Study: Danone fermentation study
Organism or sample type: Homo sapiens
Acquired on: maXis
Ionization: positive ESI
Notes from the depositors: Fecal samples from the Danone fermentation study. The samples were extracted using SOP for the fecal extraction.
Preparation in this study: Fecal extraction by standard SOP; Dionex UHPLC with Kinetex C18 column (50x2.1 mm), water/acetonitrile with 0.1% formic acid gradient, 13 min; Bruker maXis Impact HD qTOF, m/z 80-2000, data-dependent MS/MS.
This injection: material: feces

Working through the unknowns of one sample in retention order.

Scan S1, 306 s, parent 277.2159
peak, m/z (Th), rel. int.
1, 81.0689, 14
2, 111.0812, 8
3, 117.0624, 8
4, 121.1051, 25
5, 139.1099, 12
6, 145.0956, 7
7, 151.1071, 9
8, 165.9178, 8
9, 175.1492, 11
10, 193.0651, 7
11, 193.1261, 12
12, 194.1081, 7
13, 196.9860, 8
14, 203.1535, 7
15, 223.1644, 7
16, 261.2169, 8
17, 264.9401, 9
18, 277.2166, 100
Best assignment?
Tentative composition C18H29O2+.

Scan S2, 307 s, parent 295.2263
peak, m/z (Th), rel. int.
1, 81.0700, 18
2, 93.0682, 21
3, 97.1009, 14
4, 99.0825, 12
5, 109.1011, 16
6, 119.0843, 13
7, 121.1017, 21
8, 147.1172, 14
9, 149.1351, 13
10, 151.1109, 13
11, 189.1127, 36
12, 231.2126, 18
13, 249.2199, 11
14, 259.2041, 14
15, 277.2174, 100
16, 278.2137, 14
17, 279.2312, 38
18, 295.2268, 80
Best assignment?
Ion formula C18H31O3+; adduct and structure open.

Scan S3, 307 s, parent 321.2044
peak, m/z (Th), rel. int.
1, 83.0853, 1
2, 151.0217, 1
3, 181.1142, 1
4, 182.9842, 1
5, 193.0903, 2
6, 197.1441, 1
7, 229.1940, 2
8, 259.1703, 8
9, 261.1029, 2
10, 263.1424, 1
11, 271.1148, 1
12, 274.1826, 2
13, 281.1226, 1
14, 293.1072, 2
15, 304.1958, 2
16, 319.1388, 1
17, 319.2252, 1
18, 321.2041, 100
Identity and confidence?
Ion formula C17H30NaO4+; adduct and structure open. Another ion of the same compound would help confirm this.

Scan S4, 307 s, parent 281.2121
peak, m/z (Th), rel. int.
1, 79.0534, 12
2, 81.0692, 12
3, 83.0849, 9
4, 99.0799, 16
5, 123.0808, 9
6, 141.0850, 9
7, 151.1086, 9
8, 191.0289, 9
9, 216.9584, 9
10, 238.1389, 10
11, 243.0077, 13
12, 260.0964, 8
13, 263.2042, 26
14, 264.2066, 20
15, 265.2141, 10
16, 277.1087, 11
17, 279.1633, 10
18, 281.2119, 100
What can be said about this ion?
Tentative composition C17H29O3+.

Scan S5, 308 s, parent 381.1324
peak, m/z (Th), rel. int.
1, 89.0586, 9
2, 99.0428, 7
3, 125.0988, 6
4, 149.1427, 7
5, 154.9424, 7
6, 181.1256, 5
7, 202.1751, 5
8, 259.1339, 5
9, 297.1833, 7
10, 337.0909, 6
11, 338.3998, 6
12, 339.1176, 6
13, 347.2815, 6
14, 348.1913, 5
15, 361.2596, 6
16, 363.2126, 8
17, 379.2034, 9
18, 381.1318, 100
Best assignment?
Tentative composition C20H22NaO6+. This scan alone may not settle the call.

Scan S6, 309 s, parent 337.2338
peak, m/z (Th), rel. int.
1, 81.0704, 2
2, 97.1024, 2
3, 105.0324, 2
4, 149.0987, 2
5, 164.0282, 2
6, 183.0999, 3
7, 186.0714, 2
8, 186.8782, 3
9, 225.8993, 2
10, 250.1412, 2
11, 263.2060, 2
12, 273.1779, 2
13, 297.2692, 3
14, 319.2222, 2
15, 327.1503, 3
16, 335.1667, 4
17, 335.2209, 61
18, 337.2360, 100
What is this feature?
Tentative composition C18H34NaO4+. This scan alone may not settle the call.

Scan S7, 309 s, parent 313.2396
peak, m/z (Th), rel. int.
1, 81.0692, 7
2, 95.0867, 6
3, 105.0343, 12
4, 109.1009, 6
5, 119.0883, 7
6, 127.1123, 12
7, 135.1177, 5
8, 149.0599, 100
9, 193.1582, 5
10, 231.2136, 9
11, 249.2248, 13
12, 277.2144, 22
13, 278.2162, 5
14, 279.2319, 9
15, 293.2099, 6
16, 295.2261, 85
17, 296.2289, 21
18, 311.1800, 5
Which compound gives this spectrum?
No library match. Formula: undetermined. By mass alone: 127.1123 C8H15O+, 109.1009 C8H13+, 81.0692 C6H9+.

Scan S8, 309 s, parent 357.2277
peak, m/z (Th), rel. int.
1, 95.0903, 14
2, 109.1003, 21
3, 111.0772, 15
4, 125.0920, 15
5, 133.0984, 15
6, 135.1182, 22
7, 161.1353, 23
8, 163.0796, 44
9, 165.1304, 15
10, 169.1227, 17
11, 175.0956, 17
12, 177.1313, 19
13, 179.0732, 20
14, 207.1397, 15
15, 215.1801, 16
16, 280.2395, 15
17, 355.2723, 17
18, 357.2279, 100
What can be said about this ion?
Tentative composition C19H33O6+. The call may need more than this one scan.

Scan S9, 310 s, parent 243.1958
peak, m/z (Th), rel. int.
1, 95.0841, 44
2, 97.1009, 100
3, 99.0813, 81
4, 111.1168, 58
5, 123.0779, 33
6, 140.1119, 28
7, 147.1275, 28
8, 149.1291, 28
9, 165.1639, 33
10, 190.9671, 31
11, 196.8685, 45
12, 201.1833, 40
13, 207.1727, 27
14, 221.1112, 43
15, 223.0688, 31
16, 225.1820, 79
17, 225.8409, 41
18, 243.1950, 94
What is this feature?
C14H27O3+; most likely C14H26O3 as [M+H]+. No structure assigned.

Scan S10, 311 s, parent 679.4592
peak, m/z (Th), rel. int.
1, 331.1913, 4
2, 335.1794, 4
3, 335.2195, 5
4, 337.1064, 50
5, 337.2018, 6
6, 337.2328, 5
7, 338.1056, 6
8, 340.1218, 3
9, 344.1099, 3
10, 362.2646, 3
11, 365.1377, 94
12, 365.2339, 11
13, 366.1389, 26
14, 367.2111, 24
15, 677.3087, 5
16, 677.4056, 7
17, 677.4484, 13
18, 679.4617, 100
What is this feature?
Tentative composition C33H68NaO12+. Another ion of the same compound would help confirm this.

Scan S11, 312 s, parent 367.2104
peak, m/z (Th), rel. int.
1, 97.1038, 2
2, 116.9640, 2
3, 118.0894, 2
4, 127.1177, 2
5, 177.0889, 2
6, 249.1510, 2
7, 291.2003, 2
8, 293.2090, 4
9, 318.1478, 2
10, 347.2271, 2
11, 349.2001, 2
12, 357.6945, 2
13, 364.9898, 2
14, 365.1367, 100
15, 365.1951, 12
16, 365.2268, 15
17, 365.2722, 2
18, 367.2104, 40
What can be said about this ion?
Tentative composition C18H32NaO6+. The call may need more than this one scan. Much of the strong signal is not assigned to this ion.

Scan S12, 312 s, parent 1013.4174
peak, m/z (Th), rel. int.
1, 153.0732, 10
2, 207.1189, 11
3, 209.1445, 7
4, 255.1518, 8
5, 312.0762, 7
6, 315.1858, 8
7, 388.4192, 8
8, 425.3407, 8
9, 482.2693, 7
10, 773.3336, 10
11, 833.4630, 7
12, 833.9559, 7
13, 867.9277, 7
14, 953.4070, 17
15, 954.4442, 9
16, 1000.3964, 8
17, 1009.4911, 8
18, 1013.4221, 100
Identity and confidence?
Tentative composition C46H70NaO23+. This scan alone may not settle the call.

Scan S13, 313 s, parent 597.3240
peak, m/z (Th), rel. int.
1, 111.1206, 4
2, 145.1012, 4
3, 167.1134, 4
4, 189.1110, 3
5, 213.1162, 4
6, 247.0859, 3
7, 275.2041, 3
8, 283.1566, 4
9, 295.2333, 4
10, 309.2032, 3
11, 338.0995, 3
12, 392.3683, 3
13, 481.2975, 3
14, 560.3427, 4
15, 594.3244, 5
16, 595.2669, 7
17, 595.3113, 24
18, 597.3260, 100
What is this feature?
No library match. Formula: undetermined. By mass alone: 145.1012 C11H13+.

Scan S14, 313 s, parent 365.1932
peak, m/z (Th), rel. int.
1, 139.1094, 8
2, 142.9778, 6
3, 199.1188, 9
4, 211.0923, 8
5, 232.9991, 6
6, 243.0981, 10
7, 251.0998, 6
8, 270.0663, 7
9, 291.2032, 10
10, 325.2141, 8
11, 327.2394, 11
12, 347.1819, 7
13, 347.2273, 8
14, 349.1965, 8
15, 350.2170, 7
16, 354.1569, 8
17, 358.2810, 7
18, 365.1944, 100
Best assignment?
Tentative composition C18H30NaO6+. Another ion of the same compound would help confirm this.

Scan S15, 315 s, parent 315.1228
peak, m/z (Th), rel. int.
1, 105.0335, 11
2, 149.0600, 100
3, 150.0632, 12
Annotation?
[M+H]+ of C18H18O5; best candidate, uncertain: Diethylene glycol dibenzoate, O=C(OCCOCCOC(=O)c1ccccc1)c1ccccc1.
Fragment ions: 105.0335: C7H5O+ | 149.0600: C9H9O2+
Structure candidates for C18H18O5 [M+H]+, most likely first: 62% Diethylene glycol dibenzoate, O=C(OCCOCCOC(=O)c1ccccc1)c1ccccc1 | 38% something else

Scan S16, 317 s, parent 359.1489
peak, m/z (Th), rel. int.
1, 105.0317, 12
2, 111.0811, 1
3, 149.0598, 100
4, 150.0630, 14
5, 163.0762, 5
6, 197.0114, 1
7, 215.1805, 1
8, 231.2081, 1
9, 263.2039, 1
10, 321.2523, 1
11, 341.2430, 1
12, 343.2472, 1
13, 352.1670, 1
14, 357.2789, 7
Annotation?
[M+H]+ of C20H22O6; best candidate, uncertain: Triethylene glycol dibenzoate, O=C(OCCOCCOCCOC(=O)c1ccccc1)c1ccccc1. This scan alone may not settle the call.
Fragment ions: 149.0598: C9H9O2+ | 163.0762: C10H11O2+
Structure candidates for C20H22O6 [M+H]+, most likely first: 64% Triethylene glycol dibenzoate, O=C(OCCOCCOCCOC(=O)c1ccccc1)c1ccccc1 | 36% something else

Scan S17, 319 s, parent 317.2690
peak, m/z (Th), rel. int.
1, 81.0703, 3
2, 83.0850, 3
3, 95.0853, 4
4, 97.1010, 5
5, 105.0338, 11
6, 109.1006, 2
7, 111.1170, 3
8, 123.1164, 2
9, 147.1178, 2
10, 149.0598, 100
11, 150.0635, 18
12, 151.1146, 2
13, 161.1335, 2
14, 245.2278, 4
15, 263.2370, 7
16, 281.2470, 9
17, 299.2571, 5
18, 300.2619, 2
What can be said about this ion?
Ion formula C18H37O4+; adduct and structure open.

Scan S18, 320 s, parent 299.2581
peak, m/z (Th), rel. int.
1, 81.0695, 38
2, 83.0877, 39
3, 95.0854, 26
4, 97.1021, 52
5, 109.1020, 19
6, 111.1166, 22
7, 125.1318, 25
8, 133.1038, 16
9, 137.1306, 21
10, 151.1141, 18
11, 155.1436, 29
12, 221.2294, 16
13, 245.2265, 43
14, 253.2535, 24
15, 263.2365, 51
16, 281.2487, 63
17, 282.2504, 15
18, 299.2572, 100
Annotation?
Ion formula C18H35O3+; adduct and structure open.
Fragment ions: 81.0695: C6H9+ | 95.0854: C7H11+ | 97.1021: C7H13+ | 109.1020: C8H13+ | 111.1166: C8H15+ | 125.1318: C9H17+ | 155.1436: C10H19O+ | 245.2265: C18H29+ | 253.2535: C17H33O+ | 263.2365: C18H31O+ | 281.2487: C18H33O2+ | 299.2572: precursor

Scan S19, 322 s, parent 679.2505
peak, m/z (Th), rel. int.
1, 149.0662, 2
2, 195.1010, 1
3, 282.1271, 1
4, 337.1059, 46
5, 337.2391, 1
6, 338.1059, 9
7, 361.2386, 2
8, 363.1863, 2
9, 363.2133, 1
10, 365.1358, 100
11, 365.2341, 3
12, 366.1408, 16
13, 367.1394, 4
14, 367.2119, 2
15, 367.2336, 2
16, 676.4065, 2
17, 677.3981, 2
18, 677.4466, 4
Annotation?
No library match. Candidate ion formulas, none certain: C35H39N2O12+, score 0.23.

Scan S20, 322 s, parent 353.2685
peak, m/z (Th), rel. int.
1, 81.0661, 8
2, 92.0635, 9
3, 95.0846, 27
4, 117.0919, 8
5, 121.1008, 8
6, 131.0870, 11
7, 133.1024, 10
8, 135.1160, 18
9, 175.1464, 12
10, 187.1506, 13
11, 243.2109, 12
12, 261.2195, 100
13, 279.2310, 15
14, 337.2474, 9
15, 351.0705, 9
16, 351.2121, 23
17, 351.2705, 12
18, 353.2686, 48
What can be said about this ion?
Ion formula C21H37O4+; adduct and structure open.

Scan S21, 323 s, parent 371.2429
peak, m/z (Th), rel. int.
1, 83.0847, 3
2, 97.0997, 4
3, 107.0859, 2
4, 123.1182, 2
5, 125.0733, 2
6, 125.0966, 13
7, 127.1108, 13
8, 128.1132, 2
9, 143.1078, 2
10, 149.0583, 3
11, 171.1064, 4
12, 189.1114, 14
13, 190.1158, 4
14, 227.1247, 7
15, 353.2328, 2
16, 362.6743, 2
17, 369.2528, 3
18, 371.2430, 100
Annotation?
Tentative composition C20H35O6+. This scan alone may not settle the call.
Fragment ions: 83.0847: C6H11+ | 107.0859: C8H11+ | 125.0966: C8H13O+ | 127.1108: C8H15O+ | 189.1114: C9H17O4+ | 353.2328: C20H33O5+ | 371.2430: precursor

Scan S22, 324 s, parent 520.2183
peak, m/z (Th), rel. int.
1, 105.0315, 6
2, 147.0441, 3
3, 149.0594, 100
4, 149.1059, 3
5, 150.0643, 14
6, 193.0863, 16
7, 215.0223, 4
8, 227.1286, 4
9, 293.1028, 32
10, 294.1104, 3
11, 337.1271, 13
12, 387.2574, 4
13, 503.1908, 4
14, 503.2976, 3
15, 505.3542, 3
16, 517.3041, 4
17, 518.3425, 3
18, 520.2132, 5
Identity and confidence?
Tentative composition C26H34NO10+. This scan alone may not settle the call.
Fragment ions: 149.0594: C9H9O2+ | 193.0863: C11H13O3+ | 293.1028: C15H17O6+ | 337.1271: C17H21O7+ | 520.2132: precursor

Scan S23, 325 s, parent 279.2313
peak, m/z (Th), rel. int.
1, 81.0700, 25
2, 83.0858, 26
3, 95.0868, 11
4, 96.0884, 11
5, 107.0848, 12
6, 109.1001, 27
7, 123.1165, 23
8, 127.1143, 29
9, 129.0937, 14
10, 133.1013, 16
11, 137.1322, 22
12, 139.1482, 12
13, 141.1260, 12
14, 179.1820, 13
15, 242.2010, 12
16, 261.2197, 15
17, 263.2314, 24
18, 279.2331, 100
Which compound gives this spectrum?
Tentative composition C18H31O2+. This scan alone may not settle the call.

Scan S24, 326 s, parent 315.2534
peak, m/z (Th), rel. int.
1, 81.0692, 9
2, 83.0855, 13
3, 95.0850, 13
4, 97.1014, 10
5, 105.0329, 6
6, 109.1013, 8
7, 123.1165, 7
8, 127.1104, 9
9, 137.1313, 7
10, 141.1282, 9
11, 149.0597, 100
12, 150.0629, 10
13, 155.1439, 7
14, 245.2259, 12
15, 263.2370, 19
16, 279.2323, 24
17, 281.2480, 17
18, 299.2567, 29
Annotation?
C18H35O4+; most likely C18H34O4 as [M+H]+. No structure assigned.

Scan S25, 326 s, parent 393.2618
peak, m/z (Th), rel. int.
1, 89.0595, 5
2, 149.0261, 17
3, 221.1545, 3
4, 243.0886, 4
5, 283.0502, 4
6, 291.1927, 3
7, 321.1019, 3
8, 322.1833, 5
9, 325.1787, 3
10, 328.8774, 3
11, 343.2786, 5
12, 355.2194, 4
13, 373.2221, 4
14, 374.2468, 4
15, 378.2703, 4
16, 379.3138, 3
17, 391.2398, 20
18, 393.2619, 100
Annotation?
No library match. Formula: undetermined. By mass alone: 89.0595 C4H9O2+.
